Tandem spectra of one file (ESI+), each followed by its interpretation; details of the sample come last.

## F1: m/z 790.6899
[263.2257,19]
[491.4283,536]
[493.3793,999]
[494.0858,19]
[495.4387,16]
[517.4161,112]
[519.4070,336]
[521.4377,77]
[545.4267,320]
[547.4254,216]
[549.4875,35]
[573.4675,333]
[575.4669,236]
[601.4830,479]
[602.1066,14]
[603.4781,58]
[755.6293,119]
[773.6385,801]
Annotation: Ion formula probably C49H92NO6+. RT 26.0 min.

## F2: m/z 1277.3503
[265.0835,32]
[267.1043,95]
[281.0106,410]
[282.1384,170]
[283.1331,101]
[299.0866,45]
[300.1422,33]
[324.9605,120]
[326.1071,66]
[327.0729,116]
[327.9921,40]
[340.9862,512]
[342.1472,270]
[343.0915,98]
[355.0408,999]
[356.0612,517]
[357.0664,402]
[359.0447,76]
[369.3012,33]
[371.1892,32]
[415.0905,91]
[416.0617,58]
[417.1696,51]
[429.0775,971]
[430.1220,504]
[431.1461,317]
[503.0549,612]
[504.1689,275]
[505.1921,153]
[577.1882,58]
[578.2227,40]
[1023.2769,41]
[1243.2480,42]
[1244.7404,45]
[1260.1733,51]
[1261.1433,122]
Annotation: Likely siloxane background ion. This scan alone may not settle the call. RT 26.0 min.

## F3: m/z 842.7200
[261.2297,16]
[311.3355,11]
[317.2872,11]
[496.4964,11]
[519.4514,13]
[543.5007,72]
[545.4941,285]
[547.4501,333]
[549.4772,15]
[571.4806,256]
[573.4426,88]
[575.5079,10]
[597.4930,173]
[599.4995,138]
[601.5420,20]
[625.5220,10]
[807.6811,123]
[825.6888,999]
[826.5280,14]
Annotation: The ion is C53H96NO6+. RT 26.1 min.

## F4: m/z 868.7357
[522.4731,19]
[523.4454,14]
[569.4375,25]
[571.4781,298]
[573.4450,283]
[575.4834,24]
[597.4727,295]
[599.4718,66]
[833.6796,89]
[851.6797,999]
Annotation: The ion is C55H98NO6+. This scan alone may not settle the call. Much of the strong signal is not assigned to this ion. RT 26.2 min.

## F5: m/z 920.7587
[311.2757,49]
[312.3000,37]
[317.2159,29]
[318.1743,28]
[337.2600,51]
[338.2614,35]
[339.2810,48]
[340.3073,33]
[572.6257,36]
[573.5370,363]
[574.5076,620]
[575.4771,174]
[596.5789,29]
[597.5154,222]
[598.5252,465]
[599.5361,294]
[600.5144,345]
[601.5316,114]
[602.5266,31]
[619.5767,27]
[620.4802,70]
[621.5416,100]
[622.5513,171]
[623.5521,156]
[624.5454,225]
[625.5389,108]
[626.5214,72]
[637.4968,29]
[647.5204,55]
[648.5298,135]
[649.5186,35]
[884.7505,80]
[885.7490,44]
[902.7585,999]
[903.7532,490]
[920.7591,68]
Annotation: Ion formula probably C59H100NO6+. The selected precursor is its M+2 isotope peak. RT 26.2 min.

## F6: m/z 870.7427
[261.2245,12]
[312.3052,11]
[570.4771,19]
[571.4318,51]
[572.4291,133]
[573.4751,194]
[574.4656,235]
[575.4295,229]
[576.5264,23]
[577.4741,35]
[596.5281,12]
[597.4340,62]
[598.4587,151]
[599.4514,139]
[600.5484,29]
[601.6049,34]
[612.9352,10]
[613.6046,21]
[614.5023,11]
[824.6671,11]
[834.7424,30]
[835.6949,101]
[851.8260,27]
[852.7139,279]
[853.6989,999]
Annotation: The ion is C55H98NO6+. The selected precursor is its M+2 isotope peak. RT 26.2 min.

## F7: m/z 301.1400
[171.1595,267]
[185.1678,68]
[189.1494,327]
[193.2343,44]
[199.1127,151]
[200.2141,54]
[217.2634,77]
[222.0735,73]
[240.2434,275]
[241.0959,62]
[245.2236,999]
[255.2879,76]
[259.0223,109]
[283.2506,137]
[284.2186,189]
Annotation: Ion formula probably C16H22NaO4+. This scan alone may not settle the call. RT 26.3 min.

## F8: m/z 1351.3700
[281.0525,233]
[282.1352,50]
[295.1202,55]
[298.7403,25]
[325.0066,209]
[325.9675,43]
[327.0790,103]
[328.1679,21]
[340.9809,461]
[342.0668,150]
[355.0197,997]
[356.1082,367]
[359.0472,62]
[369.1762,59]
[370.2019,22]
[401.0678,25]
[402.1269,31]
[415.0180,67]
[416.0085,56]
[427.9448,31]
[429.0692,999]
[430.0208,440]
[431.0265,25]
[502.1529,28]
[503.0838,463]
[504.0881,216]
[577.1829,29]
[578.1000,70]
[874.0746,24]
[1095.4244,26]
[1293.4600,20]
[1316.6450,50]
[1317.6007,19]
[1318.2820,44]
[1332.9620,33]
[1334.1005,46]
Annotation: Likely siloxane background ion. This scan alone may not settle the call. RT 26.3 min.

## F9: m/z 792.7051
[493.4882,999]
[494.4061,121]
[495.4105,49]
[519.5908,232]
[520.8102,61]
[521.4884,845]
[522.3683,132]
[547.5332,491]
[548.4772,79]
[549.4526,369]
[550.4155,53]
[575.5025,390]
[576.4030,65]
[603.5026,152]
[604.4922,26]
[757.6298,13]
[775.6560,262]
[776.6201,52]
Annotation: The ion is C49H94NO6+. RT 26.4 min.

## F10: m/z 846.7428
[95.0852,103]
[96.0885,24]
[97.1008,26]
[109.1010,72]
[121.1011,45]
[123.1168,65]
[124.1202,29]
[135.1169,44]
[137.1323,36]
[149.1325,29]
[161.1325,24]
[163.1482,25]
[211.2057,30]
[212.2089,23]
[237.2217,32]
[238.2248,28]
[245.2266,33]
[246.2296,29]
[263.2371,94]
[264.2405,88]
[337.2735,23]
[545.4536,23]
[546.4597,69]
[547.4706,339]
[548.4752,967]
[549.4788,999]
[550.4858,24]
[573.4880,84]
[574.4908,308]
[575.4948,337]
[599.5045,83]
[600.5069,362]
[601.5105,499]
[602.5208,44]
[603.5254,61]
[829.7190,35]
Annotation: Ion formula probably C53H98NO6+. The selected precursor is its M+2 isotope peak. RT 26.6 min.

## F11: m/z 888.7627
[93.0694,12]
[95.0852,63] (C7H11+)
[97.1009,28]
[109.1009,56] (C8H13+)
[111.1169,15]
[119.0854,13]
[121.1011,36]
[123.1168,26]
[133.1003,16]
[135.1167,34]
[137.1331,19]
[149.1322,12]
[151.1486,12]
[217.1951,23]
[236.2371,54] (C16H30N+)
[239.2369,45] (C16H31O+)
[241.1936,10]
[247.2416,20]
[259.2064,36]
[262.2546,10]
[264.2680,16]
[265.2525,77] (C18H33O+)
[313.2737,156] (C19H37O3+)
[339.2886,71] (C21H39O3+)
[381.2984,14]
[561.4846,17]
[575.5044,17]
[577.5180,999] (C37H69O4+)
[583.4681,27]
[584.5710,15]
[585.4943,10]
[607.4680,26]
[645.4838,27]
Annotation: Ion formula probably C55H102NO7+. RT 26.7 min.

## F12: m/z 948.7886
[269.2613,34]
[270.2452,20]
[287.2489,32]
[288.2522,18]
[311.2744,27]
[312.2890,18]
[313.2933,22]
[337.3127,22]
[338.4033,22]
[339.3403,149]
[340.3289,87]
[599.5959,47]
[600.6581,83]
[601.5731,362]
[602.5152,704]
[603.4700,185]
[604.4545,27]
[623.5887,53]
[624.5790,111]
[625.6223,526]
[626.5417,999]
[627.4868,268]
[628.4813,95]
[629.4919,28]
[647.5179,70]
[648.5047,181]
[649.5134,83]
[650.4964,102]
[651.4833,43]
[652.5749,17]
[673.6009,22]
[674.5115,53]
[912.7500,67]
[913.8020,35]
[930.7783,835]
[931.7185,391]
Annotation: Ion formula probably C61H104NO6+. The selected precursor is its M+2 isotope peak. RT 26.8 min.

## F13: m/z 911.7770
[561.6021,70]
[562.7134,163]
[563.5300,225] (C39H67N2+)
[564.6741,223]
[565.6388,161] (C38H81N2+)
[576.5721,68] (C38H74NO2+)
[577.5693,66] (C42H73+)
[587.5662,75]
[588.5598,181] (C38H72N2O2+•)
[589.5346,370] (C42H69O+)
[590.5515,405] (C38H72NO3+)
[591.5604,380] (C41H71N2+)
[592.5147,118] (C36H68N2O4+•)
[600.6022,63]
[601.5135,182] (C34H69N2O6+)
[602.5326,104] (C35H72NO6+)
[610.6655,66]
[611.5870,139] (C41H75N2O+)
[612.6079,119] (C42H78NO+)
[613.6420,157]
[614.5818,157]
[615.5068,74] (C38H67N2O4+)
[623.6139,106] (C44H79O+)
[624.6248,95]
[625.6024,114] (C42H77N2O+)
[627.6482,70]
[628.6402,77] (C43H82NO+)
[629.6541,85]
[655.6097,67]
[818.5932,66]
[848.5612,70]
[875.8133,68]
[876.8010,72]
[892.9774,81]
[893.8124,999]
[894.8215,809]
Annotation: Ion formula probably C57H103N2O6+. This ion alone may not settle the call. RT 26.9 min.

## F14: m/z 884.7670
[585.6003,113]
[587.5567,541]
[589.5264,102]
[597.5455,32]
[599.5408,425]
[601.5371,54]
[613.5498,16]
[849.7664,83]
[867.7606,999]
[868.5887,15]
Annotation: Ion formula probably C56H102NO6+. RT 26.9 min.

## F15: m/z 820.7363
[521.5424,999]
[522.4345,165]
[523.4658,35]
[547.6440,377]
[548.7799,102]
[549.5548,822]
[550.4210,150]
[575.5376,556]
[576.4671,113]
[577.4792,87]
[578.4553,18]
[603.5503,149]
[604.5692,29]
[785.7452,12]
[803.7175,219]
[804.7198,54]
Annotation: Ion formula probably C51H98NO6+. RT 26.9 min.

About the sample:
Organism: Homo sapiens
Material: plasma
Method: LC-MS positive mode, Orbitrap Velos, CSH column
Extract: modified Folch chloroform/methanol
Study: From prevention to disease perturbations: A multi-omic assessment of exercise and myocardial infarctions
